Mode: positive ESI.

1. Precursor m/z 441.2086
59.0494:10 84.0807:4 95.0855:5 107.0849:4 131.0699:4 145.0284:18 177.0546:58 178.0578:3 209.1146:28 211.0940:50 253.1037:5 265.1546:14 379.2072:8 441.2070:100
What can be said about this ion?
Ion C20H34NaO9+, likely [M+Na]+ of C20H34O9; structure open. Estimated probability 0.82. Elutes at 4.3 min.
Peak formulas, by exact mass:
- 59.0494 C3H7O+
- 95.0855 C7H11+
- 107.0849 C8H11+
- 131.0699 C6H11O3+
- 145.0284 C9H5O2+
- 177.0546 C10H9O3+
- 209.1146 C10H18NaO3+
- 211.0940 C9H16NaO4+
- 253.1037 C11H18NaO5+
- 379.2072 C19H32NaO6+ loss of CH2O3
- 441.2070 C20H34NaO9+ precursor

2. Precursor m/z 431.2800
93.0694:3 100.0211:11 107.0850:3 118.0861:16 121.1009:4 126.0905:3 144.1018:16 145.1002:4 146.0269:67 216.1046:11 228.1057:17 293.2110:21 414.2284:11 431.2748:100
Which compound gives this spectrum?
By mass alone: 144.1018 C7H14NO2+, 121.1009 C9H13+, 118.0861 C5H12NO2+. Elutes at 4.3 min.

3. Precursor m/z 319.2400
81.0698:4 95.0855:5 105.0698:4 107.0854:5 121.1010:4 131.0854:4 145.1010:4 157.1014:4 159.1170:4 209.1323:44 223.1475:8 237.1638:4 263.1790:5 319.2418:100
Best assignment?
Ion formula probably C24H31+. Estimated probability 0.69. Elutes at 4.3 min.
Peak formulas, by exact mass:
- 81.0698 C6H9+
- 95.0855 C7H11+
- 105.0698 C8H9+
- 107.0854 C8H11+
- 121.1010 C9H13+
- 131.0854 C10H11+
- 145.1010 C11H13+
- 157.1014 C12H13+
- 159.1170 C12H15+
- 209.1323 C16H17+
- 223.1475 C17H19+ loss of C7H12
- 237.1638 C18H21+ loss of C6H10
- 263.1790 C20H23+ loss of C4H8
- 319.2418 C24H31+ precursor

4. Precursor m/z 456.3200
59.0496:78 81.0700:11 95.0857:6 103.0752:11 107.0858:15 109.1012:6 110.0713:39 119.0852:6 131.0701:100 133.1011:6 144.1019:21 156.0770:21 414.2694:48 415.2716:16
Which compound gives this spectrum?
By mass alone: 144.1019 C7H14NO2+, 133.1011 C10H13+, 131.0701 C6H11O3+, 119.0852 C9H11+, 110.0713 C5H8N3+, 109.1012 C8H13+, 107.0858 C8H11+, 103.0752 C5H11O2+, 95.0857 C7H11+, 81.0700 C6H9+, 59.0496 C3H7O+. Elutes at 4.3 min.

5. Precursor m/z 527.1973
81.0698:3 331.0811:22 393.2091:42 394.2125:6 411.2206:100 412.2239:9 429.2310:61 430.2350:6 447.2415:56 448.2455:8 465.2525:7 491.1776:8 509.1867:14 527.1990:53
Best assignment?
Neutral losses: H2O to 509.1867, SO3 to 447.2415. Elutes at 4.3 min.

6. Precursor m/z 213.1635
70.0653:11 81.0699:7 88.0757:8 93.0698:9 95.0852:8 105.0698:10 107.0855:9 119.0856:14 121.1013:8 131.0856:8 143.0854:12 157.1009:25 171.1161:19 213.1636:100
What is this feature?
Neutral losses: C3H6 to 171.1161, C4H8 to 157.1009. By mass alone: 171.1161 C13H15+, 157.1009 C12H13+, 143.0854 C11H11+, 131.0856 C10H11+, 121.1013 C9H13+, 119.0856 C9H11+, 107.0855 C8H11+, 105.0698 C8H9+, 95.0852 C7H11+, 93.0698 C7H9+, 81.0699 C6H9+. Elutes at 4.3 min.

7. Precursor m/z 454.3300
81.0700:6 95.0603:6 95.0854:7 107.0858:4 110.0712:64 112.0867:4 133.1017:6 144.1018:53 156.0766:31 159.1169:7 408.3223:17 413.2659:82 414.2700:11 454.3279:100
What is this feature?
By mass alone: 159.1169 C12H15+, 156.0766 C6H10N3O2+, 144.1018 C7H14NO2+, 133.1017 C10H13+, 110.0712 C5H8N3+, 95.0854 C7H11+, 95.0603 C5H7N2+, 81.0700 C6H9+. Elutes at 4.3 min.

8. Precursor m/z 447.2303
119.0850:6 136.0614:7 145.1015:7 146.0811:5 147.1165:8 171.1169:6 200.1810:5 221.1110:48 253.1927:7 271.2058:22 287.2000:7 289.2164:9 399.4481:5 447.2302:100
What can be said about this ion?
By mass alone: 171.1169 C13H15+, 147.1165 C11H15+, 146.0811 C6H12NO3+, 145.1015 C11H13+, 119.0850 C9H11+. Elutes at 4.3 min.

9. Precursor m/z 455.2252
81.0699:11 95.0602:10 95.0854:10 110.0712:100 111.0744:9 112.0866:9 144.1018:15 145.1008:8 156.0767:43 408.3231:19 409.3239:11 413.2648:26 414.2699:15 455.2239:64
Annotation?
By mass alone: 156.0767 C6H10N3O2+, 145.1008 C11H13+, 144.1018 C7H14NO2+, 112.0866 C5H10N3+, 110.0712 C5H8N3+, 95.0854 C7H11+, 95.0602 C5H7N2+, 81.0699 C6H9+. Elutes at 4.4 min.

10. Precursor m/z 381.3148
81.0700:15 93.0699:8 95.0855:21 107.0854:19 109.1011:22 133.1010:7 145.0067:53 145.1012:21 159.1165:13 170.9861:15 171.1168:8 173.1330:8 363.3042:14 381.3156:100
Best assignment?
The ion is C27H41O+. Estimated probability 0.91. Elutes at 4.4 min.
Possible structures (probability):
- 0.05 CC(C=CC1CC1C)C1CCC2C3=CC=C4CC(O)CCC4(C)C3CCC21C as [M+H]+
- 0.05 C=C(C)CC=CC(C)C1CCC2C3=CC=C4CC(O)CCC4(C)C3CCC21C as [M+H]+
- 0.04 Secalciferol, C=C1CCC(O)CC1=CC=C1CCCC2(C)C1CCC2C(C)CCC(O)C(C)(C)O as [M+H-2H2O]+
- 0.04 CC(CCC(O)C(C)(C)O)C1CCC2C3=CC=C4CC(O)CCC4(C)C3CCC21C as [M+H-2H2O]+
- 0.82 not listed
Peak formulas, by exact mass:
- 81.0700 C6H9+
- 93.0699 C7H9+
- 95.0855 C7H11+
- 107.0854 C8H11+
- 109.1011 C8H13+
- 133.1010 C10H13+
- 145.1012 C11H13+
- 159.1165 C12H15+
- 171.1168 C13H15+
- 173.1330 C13H17+
- 363.3042 C27H39+ loss of H2O
- 381.3156 C27H41O+ precursor

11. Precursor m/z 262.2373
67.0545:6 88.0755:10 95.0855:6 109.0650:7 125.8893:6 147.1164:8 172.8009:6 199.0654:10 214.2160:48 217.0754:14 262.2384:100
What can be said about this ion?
Ion formula probably C14H32NO3+. Estimated probability 0.70. Elutes at 4.4 min.
Possible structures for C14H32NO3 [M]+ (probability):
- 0.11 CCCCCCCCCC[N+](CO)(CO)CCO (in silico)
- 0.06 CCCCCCCCCC[N+](O)(CCO)CCO (in silico)
- 0.83 not listed
Peak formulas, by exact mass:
- 67.0545 C5H7+
- 88.0755 C4H10NO+
- 95.0855 C7H11+
- 109.0650 C7H9O+
- 214.2160 C13H28NO+ loss of CH4O2
- 262.2384 C14H32NO3+ precursor

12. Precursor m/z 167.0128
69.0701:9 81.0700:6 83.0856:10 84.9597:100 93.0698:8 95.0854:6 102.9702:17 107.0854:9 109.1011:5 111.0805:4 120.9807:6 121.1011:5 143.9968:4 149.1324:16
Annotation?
Reads as calcium adduct ion (CaC5H7N2O2+). Estimated probability 0.52. Elutes at 4.4 min.

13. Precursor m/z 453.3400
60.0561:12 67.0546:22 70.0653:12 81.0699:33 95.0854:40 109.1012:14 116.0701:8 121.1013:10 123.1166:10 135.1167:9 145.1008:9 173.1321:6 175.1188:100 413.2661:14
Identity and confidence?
By mass alone: 173.1321 C13H17+, 145.1008 C11H13+, 135.1167 C10H15+, 123.1166 C9H15+, 121.1013 C9H13+, 116.0701 C5H10NO2+, 109.1012 C8H13+, 95.0854 C7H11+, 81.0699 C6H9+, 70.0653 C4H8N+, 67.0546 C5H7+. Elutes at 4.4 min.

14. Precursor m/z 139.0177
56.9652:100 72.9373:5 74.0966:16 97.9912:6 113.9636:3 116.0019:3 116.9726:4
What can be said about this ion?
Reads as inorganic or metal-containing ion. Estimated probability 0.80. Elutes at 4.4 min.

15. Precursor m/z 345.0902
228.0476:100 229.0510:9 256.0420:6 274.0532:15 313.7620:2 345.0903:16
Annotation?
Ion C17H17N2O4S+, likely [M+H]+ of C17H16N2O4S; structure open. This scan alone may not settle the call. Estimated probability 0.75. Elutes at 4.4 min.
Peak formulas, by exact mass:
- 228.0476 C13H10NOS+
- 256.0420 C14H10NO2S+ loss of C3H7NO2
- 274.0532 C14H12NO3S+ loss of C3H5NO
- 345.0903 C17H17N2O4S+ precursor

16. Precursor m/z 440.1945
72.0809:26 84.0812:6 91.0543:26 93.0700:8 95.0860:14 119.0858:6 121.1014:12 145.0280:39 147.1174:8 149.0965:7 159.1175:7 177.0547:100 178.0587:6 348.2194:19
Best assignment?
Candidate ion formulas, none certain: C20H31N3O6P+ (97% of fragment height). By mass alone: 149.0965 C10H13O+, 147.1174 C11H15+, 121.1014 C9H13+, 119.0858 C9H11+, 95.0860 C7H11+, 93.0700 C7H9+, 91.0543 C7H7+, 84.0812 C5H10N+, 72.0809 C4H10N+. Elutes at 4.5 min.

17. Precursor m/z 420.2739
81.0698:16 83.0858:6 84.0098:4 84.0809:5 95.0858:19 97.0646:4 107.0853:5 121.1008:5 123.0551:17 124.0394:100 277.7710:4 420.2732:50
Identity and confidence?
By mass alone: 124.0394 C6H6NO2+, 123.0551 C6H7N2O+, 107.0853 C8H11+, 95.0858 C7H11+, 83.0858 C6H11+, 81.0698 C6H9+. Elutes at 4.5 min.

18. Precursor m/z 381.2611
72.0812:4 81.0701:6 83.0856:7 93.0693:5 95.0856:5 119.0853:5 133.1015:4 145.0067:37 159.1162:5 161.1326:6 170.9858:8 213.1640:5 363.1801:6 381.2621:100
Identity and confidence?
Ion formula probably C22H37O5+. This scan alone may not settle the call. Elutes at 4.5 min.

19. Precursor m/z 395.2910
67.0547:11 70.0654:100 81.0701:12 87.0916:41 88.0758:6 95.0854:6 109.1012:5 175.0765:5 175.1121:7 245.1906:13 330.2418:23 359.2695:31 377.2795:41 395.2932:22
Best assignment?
Ion C22H39N2O4+, likely [M+H]+ of C22H38N2O4; structure open. Estimated probability 0.83. Elutes at 4.5 min.
Peak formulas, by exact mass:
- 67.0547 C5H7+
- 70.0654 C4H8N+
- 81.0701 C6H9+
- 87.0916 C4H11N2+
- 88.0758 C4H10NO+
- 95.0854 C7H11+
- 109.1012 C8H13+
- 175.1121 C12H15O+
- 245.1906 C17H25O+
- 330.2418 C21H32NO2+ loss of CH7NO2
- 359.2695 C22H35N2O2+ loss of 2 H2O
- 377.2795 C22H37N2O3+ loss of H2O
- 395.2932 C22H39N2O4+ precursor

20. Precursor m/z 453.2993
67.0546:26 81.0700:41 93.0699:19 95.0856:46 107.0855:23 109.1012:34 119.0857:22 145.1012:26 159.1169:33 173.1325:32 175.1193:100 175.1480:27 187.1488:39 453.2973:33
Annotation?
The ion is C29H41O4+. This ion alone may not settle the call. Estimated probability 0.95. Elutes at 4.5 min.
Peak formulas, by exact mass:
- 67.0546 C5H7+
- 81.0700 C6H9+
- 93.0699 C7H9+
- 95.0856 C7H11+
- 107.0855 C8H11+
- 109.1012 C8H13+
- 119.0857 C9H11+
- 145.1012 C11H13+
- 159.1169 C12H15+
- 173.1325 C13H17+
- 175.1480 C13H19+
- 187.1488 C14H19+
- 453.2973 C29H41O4+ precursor

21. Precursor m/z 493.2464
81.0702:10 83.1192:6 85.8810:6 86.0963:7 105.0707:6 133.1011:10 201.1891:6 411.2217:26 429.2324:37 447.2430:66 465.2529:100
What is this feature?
Neutral losses: CO to 465.2529. By mass alone: 133.1011 C10H13+, 86.0963 C5H12N+, 81.0702 C6H9+. Elutes at 4.5 min.

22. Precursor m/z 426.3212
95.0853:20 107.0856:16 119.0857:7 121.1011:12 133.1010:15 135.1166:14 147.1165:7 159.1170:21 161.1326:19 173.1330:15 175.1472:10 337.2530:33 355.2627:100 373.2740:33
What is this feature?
Likely Muricholic acid, CC(CCC(=O)O)C1CCC2C3C(O)C(O)C4CC(O)CCC4(C)C3CCC12C (C24H40O5, [M+NH4]+). Estimated probability 0.72. Elutes at 4.5 min.
Possible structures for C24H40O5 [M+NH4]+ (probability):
- 0.72 Muricholic acid, CC(CCC(=O)O)C1CCC2C3C(O)C(O)C4CC(O)CCC4(C)C3CCC12C
- 0.05 CC(CCC(=O)O)C1CCC2C3C(O)CC4CC(O)CCC4(C)C3C(O)CC12C
- 0.23 not listed
Peak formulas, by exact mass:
- 95.0853 C7H11+
- 107.0856 C8H11+
- 119.0857 C9H11+
- 121.1011 C9H13+
- 133.1010 C10H13+
- 135.1166 C10H15+
- 147.1165 C11H15+
- 159.1170 C12H15+
- 161.1326 C12H17+
- 173.1330 C13H17+
- 175.1472 C13H19+
- 337.2530 C24H33O+ loss of H11NO4
- 355.2627 C24H35O2+ loss of H9NO3
- 373.2740 C24H37O3+ loss of 2 H2O + NH3

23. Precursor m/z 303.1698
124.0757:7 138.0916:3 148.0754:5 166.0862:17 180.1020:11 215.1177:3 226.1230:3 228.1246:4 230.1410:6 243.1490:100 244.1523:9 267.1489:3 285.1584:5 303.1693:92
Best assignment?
[M+H]+ of C17H22N2O3; a weak lead is CCC1=C(C)C(=O)NC1=Cc1[nH]c(C)c(CCC(=O)O)c1C or something close to it. Estimated probability 0.52. Elutes at 4.5 min.
Possible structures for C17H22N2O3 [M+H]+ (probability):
- 0.29 CCC1=C(C)C(=O)NC1=Cc1[nH]c(C)c(CCC(=O)O)c1C
- 0.05 CCC1=C(CC)C(=Cc2[nH]cc(CCC(=O)O)c2C)NC1=O
- 0.04 CCC1=C(C)C(=O)NC1=Cc1cc(C)c(CCCC(=O)O)[nH]1
- 0.62 not listed
Peak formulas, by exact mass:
- 124.0757 C7H10NO+
- 148.0754 C9H10NO+
- 166.0862 C9H12NO2+
- 180.1020 C10H14NO2+
- 243.1490 C15H19N2O+ loss of C2H4O2
- 285.1584 C17H21N2O2+ loss of H2O
- 303.1693 C17H23N2O3+ precursor

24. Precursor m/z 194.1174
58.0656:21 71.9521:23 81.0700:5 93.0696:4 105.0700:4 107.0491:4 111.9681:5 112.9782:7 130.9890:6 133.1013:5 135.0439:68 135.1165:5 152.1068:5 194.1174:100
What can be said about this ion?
Ion C11H16NO2+, likely [M]+ of C11H16NO2; structure open. Estimated probability 0.78. Elutes at 4.6 min.
Possible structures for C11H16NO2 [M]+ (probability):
- 0.48 (4-carboxyphenyl)methyl-trimethylazanium, C[N+](C)(C)Cc1ccc(C(=O)O)cc1
- 0.03 (3-carboxyphenyl)methyl-trimethylazanium, C[N+](C)(C)Cc1cccc(C(=O)O)c1
- 0.49 not listed
Peak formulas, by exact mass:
- 58.0656 C3H8N+
- 81.0700 C6H9+
- 93.0696 C7H9+
- 105.0700 C8H9+ loss of C3H7NO2
- 107.0491 C7H7O+ loss of C4H9NO
- 133.1013 C10H13+ loss of CH3NO2
- 135.0439 C8H7O2+ loss of C3H9N
- 135.1165 C10H15+ loss of CHNO2
- 152.1068 C9H14NO+ loss of C2H2O
- 194.1174 C11H16NO2+ precursor

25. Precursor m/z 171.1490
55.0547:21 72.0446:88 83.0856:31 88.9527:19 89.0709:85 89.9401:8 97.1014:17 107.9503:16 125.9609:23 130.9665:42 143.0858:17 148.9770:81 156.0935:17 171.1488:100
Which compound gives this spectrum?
Tentatively 3-Cyclohexyl-1,1-dimethylurea, CN(C)C(=O)NC1CCCCC1 (C9H18N2O, [M+H]+). Estimated probability 0.58. Elutes at 4.6 min.
Possible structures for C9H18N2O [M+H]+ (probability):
- 0.58 3-Cyclohexyl-1,1-dimethylurea, CN(C)C(=O)NC1CCCCC1
- 0.42 not listed
Peak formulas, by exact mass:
- 55.0547 C4H7+
- 72.0446 C3H6NO+ loss of C6H13N
- 83.0856 C6H11+ loss of C3H8N2O
- 89.0709 C3H9N2O+ loss of C6H10
- 97.1014 C7H13+ loss of C2H6N2O
- 171.1488 C9H19N2O+ precursor

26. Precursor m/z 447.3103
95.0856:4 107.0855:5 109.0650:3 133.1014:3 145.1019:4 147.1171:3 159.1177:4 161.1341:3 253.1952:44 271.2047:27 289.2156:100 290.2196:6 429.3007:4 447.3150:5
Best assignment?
Ion C27H43O5+, likely [M+H]+ of C27H42O5; structure open. Estimated probability 0.84. Elutes at 4.6 min.
Peak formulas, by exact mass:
- 107.0855 C8H11+
- 145.1019 C11H13+
- 253.1952 C19H25+
- 271.2047 C19H27O+
- 289.2156 C19H29O2+
- 447.3150 C27H43O5+ precursor

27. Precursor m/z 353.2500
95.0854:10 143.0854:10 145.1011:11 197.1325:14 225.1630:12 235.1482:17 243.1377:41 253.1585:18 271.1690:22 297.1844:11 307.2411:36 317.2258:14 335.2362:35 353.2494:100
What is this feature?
By mass alone: 145.1011 C11H13+, 143.0854 C11H11+, 95.0854 C7H11+. Elutes at 4.6 min.

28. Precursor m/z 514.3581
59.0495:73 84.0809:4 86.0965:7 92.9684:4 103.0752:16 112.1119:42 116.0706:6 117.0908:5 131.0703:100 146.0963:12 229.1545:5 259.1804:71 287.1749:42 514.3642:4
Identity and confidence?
Ion formula probably C24H52NO10+. Estimated probability 0.82. Elutes at 4.7 min.
Peak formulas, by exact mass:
- 59.0495 C3H7O+
- 103.0752 C5H11O2+
- 117.0908 C6H13O2+
- 131.0703 C6H11O3+
- 514.3642 C24H52NO10+ precursor

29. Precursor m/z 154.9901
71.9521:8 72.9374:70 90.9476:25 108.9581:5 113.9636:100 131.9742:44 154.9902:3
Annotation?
Reads as inorganic or metal-containing ion. Estimated probability 0.80. Elutes at 4.7 min.

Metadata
Sample origin: Mus musculus
Acquired on: Q Exactive
Time: surgery
Treatment: MV
Sleep: ad libitum
Strain: C57BL/6N
Latitude and longitude as deposited: 42.06 N, 87.67 W
Material: stool
Extract: methanol-water (1:1)
Method: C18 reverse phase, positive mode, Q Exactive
Dataset: ONR Primary - Stool
